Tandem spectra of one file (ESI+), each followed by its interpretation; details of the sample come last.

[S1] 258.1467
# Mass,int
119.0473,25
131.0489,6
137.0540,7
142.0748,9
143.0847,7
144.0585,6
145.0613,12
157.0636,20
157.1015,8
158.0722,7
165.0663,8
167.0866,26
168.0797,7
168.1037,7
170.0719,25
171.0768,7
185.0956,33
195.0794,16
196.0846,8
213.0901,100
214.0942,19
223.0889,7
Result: Best ion formula, uncertain: C16H20NO2+. Retention 3.0 min.
Fragment ions: 131.0489 C9H7O+ (loss of C7H13NO); 143.0847 C11H11+ (loss of C5H9NO2); 157.0636 C11H9O+ (loss of C5H11NO); 157.1015 C12H13+ (loss of C4H7NO2); 167.0866 C13H11+ (loss of C3H9NO2); 168.0797 C12H10N+ (loss of C4H10O2); 185.0956 C13H13O+ (loss of C3H7NO); 195.0794 C14H11O+ (loss of C2H9NO); 213.0901 C14H13O2+ (loss of C2H7N)

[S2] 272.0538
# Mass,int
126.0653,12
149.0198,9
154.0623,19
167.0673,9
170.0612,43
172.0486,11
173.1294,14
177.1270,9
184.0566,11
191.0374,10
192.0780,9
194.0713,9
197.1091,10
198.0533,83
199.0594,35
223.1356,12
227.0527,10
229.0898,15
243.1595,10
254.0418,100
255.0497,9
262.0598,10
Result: Best ion formula, uncertain: C14H10NO5+. Another ion of the same compound would help confirm this. Retention 3.0 min.

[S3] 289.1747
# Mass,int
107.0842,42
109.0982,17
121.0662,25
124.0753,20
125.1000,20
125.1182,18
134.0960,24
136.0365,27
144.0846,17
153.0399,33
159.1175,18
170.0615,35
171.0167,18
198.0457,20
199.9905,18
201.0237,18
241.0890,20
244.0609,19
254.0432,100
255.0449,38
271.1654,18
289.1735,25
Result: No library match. No formula scored well. Neutral losses: H2O to 271.1654. Low-mass fragments fit 159.1175 C12H15+, 134.0960 C9H12N+. Retention 3.1 min.

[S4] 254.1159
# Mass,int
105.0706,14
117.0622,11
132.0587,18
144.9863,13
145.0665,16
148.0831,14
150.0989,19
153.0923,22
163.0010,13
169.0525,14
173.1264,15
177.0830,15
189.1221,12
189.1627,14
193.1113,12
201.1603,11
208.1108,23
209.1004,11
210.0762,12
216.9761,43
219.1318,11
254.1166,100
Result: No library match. No formula scored well. Neutral losses: CH2O2 to 208.1108. Low-mass fragments fit 105.0706 C8H9+. Retention 2.6 min.

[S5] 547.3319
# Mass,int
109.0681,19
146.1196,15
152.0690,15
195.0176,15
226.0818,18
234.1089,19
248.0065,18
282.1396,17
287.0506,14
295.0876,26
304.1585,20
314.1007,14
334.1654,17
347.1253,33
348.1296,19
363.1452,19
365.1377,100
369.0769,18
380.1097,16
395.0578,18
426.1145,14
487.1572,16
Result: Best ion formula, uncertain: C24H51O13+. Another ion of the same compound would help confirm this. Much of the strong signal is not assigned to this ion. Retention 3.2 min.

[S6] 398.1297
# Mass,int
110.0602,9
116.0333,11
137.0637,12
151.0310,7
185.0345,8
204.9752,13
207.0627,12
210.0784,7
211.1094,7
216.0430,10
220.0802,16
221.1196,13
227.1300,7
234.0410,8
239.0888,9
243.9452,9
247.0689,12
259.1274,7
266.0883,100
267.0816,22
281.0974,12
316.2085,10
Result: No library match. No formula scored well. Neutral losses: C5H8O4 to 266.0883. Low-mass fragments fit 116.0333 C4H6NO3+. Retention 2.3 min.

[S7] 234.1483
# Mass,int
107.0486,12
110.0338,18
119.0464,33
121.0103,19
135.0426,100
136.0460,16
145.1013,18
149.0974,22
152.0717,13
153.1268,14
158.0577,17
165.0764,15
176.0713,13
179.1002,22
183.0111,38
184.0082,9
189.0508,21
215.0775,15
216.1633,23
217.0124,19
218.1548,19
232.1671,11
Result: Best ion formula, uncertain: C14H20NO2+. Much of the strong signal is not assigned to this ion. Retention 2.8 min.

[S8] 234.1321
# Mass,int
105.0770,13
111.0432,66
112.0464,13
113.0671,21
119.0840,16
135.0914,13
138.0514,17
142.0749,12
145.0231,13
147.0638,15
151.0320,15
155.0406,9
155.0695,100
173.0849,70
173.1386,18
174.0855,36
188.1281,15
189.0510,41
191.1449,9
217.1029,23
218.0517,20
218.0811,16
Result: Best ion formula, uncertain: C10H20NO5+. Much of the strong signal is not assigned to this ion. Retention 3.0 min.

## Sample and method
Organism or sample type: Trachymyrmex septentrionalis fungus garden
Acquired on: maXis
Latitude and longitude as deposited: 32.55 N, 82.12 W
Extract: dichloromethane-methanol 2:1
Method: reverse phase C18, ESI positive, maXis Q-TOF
Material: fungus garden
Dataset: IIN - Fungus-growing T. septentrionalis Gardens Extracts LC-MS/MS
